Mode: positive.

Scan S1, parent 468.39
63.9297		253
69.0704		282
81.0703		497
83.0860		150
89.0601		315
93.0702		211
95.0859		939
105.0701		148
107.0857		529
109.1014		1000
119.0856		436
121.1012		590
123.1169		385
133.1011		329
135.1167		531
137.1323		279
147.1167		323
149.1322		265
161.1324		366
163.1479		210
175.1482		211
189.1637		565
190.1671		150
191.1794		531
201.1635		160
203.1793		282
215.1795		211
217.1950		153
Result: Small ions: 163.1479 C12H19+, 161.1324 C12H17+, 149.1322 C11H17+, 137.1323 C10H17+, 123.1169 C9H15+, 119.0856 C9H11+, 109.1014 C8H13+, 107.0857 C8H11+, 105.0701 C8H9+, 95.0859 C7H11+, 93.0702 C7H9+, 89.0601 C4H9O2+, 83.0860 C6H11+, 81.0703 C6H9+, 69.0704 C5H9+. Possible markers: 89.0601 (polyethylene glycol unit). RT 542 s.

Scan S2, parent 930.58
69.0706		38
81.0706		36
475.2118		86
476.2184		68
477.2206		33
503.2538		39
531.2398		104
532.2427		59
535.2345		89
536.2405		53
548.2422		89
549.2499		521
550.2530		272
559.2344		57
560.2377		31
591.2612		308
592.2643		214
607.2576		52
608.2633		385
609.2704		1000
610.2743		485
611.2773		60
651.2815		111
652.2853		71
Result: C57H77N4O7+; most likely C57H76N4O7 as [M+H]+. No structure assigned. What was isolated is the M+1 isotope of that ion. RT 544 s.

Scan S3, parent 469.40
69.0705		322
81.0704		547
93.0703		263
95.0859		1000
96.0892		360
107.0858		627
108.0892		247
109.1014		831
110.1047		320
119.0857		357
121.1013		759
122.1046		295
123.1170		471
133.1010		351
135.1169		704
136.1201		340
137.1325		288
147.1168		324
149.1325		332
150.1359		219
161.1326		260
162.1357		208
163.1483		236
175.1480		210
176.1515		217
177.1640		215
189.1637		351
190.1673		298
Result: Small ions: 163.1483 C12H19+, 161.1326 C12H17+, 149.1325 C11H17+, 137.1325 C10H17+, 123.1170 C9H15+, 119.0857 C9H11+, 109.1014 C8H13+, 107.0858 C8H11+, 95.0859 C7H11+, 93.0703 C7H9+, 81.0704 C6H9+, 69.0705 C5H9+. RT 545 s.

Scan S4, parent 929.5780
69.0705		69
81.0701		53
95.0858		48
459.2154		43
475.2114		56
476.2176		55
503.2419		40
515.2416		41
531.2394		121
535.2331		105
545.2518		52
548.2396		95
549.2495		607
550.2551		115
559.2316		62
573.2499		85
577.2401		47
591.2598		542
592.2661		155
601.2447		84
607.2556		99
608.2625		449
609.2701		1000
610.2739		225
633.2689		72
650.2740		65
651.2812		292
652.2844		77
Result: Small ions: 81.0701 C6H9+, 69.0705 C5H9+. RT 546 s.

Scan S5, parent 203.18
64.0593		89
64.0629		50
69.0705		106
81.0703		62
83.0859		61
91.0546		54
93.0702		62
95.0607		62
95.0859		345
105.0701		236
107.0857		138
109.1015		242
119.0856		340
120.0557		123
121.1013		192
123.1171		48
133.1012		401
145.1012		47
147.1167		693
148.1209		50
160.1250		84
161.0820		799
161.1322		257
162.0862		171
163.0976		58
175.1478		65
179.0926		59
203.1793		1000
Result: Small ions: 161.1322 C12H17+, 123.1171 C9H15+, 119.0856 C9H11+, 109.1015 C8H13+, 107.0857 C8H11+, 105.0701 C8H9+, 95.0859 C7H11+, 93.0702 C7H9+, 91.0546 C7H7+, 83.0859 C6H11+, 81.0703 C6H9+, 69.0705 C5H9+. RT 547 s.

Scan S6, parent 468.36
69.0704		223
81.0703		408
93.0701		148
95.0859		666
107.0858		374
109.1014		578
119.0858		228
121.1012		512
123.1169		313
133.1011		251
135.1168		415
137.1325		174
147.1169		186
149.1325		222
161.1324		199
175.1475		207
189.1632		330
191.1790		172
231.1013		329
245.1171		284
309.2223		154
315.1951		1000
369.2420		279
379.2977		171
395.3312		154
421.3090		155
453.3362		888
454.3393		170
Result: Small ions: 161.1324 C12H17+, 149.1325 C11H17+, 137.1325 C10H17+, 123.1169 C9H15+, 119.0858 C9H11+, 109.1014 C8H13+, 107.0858 C8H11+, 95.0859 C7H11+, 93.0701 C7H9+, 81.0703 C6H9+, 69.0704 C5H9+. RT 550 s.

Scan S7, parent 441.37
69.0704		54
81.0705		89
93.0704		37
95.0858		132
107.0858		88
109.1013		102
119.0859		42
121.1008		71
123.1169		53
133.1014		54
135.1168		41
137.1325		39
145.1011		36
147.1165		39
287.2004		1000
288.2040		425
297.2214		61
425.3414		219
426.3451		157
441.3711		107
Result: Small ions: 123.1169 C9H15+, 109.1013 C8H13+, 107.0858 C8H11+, 95.0858 C7H11+, 81.0705 C6H9+, 69.0704 C5H9+. RT 552 s.

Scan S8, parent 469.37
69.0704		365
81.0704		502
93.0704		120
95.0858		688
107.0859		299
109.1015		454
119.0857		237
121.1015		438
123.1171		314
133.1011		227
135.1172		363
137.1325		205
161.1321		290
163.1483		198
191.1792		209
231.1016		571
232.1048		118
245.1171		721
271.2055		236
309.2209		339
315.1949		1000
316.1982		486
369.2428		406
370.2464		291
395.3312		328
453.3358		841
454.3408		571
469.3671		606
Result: Small ions: 163.1483 C12H19+, 161.1321 C12H17+, 137.1325 C10H17+, 123.1171 C9H15+, 119.0857 C9H11+, 109.1015 C8H13+, 107.0859 C8H11+, 95.0858 C7H11+, 93.0704 C7H9+, 81.0704 C6H9+, 69.0704 C5H9+. RT 552 s.

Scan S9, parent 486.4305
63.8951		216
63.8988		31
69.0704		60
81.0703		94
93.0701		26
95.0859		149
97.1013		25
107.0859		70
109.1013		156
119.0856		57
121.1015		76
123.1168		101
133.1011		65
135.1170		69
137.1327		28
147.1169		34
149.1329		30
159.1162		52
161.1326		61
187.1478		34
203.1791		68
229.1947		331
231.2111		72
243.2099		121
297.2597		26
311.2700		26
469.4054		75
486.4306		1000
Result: Small ions: 161.1326 C12H17+, 149.1329 C11H17+, 137.1327 C10H17+, 123.1168 C9H15+, 119.0856 C9H11+, 109.1013 C8H13+, 107.0859 C8H11+, 97.1013 C7H13+, 95.0859 C7H11+, 93.0701 C7H9+, 81.0703 C6H9+, 69.0704 C5H9+. RT 558 s.

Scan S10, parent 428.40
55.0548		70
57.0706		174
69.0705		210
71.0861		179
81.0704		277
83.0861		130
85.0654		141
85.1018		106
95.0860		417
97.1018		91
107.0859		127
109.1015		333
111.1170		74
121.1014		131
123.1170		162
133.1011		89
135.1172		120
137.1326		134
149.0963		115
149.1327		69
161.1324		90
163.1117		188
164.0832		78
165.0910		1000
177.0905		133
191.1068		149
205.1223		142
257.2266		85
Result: Small ions: 163.1117 C11H15O+, 161.1324 C12H17+, 149.1327 C11H17+, 149.0963 C10H13O+, 137.1326 C10H17+, 123.1170 C9H15+, 111.1170 C8H15+, 109.1015 C8H13+, 107.0859 C8H11+, 97.1018 C7H13+, 95.0860 C7H11+, 85.1018 C6H13+, 85.0654 C5H9O+, 83.0861 C6H11+, 81.0704 C6H9+, 71.0861 C5H11+, 69.0705 C5H9+, 57.0706 C4H9+, 55.0548 C4H7+. RT 559 s.

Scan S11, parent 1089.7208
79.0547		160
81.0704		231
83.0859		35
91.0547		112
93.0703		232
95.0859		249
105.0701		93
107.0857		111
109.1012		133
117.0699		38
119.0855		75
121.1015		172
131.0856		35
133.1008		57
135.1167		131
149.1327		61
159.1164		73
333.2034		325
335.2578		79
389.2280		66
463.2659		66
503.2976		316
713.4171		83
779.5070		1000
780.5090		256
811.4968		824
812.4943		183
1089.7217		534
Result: Small ions: 149.1327 C11H17+, 119.0855 C9H11+, 109.1012 C8H13+, 107.0857 C8H11+, 105.0701 C8H9+, 95.0859 C7H11+, 93.0703 C7H9+, 91.0547 C7H7+, 81.0704 C6H9+, 79.0547 C6H7+. RT 559 s.

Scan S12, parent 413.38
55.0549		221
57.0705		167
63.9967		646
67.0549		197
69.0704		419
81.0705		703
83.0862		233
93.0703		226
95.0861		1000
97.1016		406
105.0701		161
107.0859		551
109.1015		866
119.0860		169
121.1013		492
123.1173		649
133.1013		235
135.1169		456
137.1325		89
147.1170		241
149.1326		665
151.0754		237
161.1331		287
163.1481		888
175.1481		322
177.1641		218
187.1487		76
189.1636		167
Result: Small ions: 163.1481 C12H19+, 161.1331 C12H17+, 149.1326 C11H17+, 137.1325 C10H17+, 123.1173 C9H15+, 119.0860 C9H11+, 109.1015 C8H13+, 107.0859 C8H11+, 105.0701 C8H9+, 97.1016 C7H13+, 95.0861 C7H11+, 93.0703 C7H9+, 83.0862 C6H11+, 81.0705 C6H9+, 69.0704 C5H9+, 67.0549 C5H7+, 57.0705 C4H9+, 55.0549 C4H7+. RT 562 s.

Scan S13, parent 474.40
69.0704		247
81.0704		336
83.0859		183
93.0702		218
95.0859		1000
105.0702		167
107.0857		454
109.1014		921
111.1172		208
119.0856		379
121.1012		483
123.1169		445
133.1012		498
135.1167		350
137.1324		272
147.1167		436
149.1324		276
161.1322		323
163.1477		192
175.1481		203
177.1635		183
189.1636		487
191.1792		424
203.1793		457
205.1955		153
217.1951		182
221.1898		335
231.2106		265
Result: Best ion formula, uncertain: C31H53O3+. What was isolated is the M+1 isotope of that ion. RT 565 s.

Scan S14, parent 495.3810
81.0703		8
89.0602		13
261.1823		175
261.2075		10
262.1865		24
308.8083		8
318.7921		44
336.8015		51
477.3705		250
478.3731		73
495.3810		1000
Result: Small ions: 89.0602 C4H9O2+. RT 565 s.

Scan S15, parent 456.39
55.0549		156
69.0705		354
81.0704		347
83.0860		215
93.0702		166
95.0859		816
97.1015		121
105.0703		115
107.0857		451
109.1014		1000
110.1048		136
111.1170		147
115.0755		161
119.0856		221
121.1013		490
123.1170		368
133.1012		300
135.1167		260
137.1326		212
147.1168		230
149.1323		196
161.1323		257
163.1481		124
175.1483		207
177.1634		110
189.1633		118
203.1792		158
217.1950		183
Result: Best ion formula, uncertain: C31H51O2+. What was isolated is the M+1 isotope of that ion. RT 566 s.

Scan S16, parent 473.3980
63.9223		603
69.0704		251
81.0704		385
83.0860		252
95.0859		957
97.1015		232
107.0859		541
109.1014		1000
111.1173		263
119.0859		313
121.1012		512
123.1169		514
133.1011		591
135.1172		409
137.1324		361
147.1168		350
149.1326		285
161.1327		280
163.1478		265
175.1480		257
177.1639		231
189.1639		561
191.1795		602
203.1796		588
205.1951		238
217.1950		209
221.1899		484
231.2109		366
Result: Small ions: 163.1478 C12H19+, 161.1327 C12H17+, 149.1326 C11H17+, 137.1324 C10H17+, 123.1169 C9H15+, 119.0859 C9H11+, 111.1173 C8H15+, 109.1014 C8H13+, 107.0859 C8H11+, 97.1015 C7H13+, 95.0859 C7H11+, 83.0860 C6H11+, 81.0704 C6H9+, 69.0704 C5H9+. RT 567 s.

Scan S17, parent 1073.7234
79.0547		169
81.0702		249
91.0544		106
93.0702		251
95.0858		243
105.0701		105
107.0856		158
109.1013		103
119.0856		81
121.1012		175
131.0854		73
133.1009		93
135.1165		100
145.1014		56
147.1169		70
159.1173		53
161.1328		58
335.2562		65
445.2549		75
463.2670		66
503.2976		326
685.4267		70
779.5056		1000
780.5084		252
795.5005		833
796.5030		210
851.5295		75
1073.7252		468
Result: Small ions: 161.1328 C12H17+, 131.0854 C10H11+, 119.0856 C9H11+, 109.1013 C8H13+, 107.0856 C8H11+, 105.0701 C8H9+, 95.0858 C7H11+, 93.0702 C7H9+, 91.0544 C7H7+, 81.0702 C6H9+, 79.0547 C6H7+. RT 578 s.

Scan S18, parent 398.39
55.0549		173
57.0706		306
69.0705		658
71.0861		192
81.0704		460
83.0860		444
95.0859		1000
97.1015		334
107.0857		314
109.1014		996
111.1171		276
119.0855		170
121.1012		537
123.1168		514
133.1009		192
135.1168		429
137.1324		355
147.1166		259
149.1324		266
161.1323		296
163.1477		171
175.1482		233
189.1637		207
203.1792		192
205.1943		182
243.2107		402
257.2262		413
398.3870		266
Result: Small ions: 163.1477 C12H19+, 161.1323 C12H17+, 149.1324 C11H17+, 137.1324 C10H17+, 123.1168 C9H15+, 119.0855 C9H11+, 111.1171 C8H15+, 109.1014 C8H13+, 107.0857 C8H11+, 97.1015 C7H13+, 95.0859 C7H11+, 83.0860 C6H11+, 81.0704 C6H9+, 71.0861 C5H11+, 69.0705 C5H9+, 57.0706 C4H9+, 55.0549 C4H7+. RT 580 s.

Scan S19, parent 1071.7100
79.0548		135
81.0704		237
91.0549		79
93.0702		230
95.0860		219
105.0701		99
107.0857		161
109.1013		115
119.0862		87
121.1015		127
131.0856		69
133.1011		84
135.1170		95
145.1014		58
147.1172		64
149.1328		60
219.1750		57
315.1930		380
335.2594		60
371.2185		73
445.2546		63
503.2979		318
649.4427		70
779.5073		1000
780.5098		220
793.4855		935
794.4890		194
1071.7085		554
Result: Small ions: 149.1328 C11H17+, 131.0856 C10H11+, 119.0862 C9H11+, 109.1013 C8H13+, 107.0857 C8H11+, 105.0701 C8H9+, 95.0860 C7H11+, 93.0702 C7H9+, 91.0549 C7H7+, 81.0704 C6H9+, 79.0548 C6H7+. RT 584 s.

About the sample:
Organism or sample type: Euphorbiaceae
Instrument: Q-Exactive Plus
Study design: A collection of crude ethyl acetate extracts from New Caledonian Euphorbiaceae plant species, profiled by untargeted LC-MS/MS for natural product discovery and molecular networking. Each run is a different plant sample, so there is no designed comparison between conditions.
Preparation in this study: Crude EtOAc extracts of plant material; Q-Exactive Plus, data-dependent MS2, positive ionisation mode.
This injection: setting: New Caledonia; extract: ethyl acetate; material: plant crude extract; method: Q-Exactive Plus, ddMS2, positive mode
Data set: New Caledonian Euphorbiaceae part1
Accession: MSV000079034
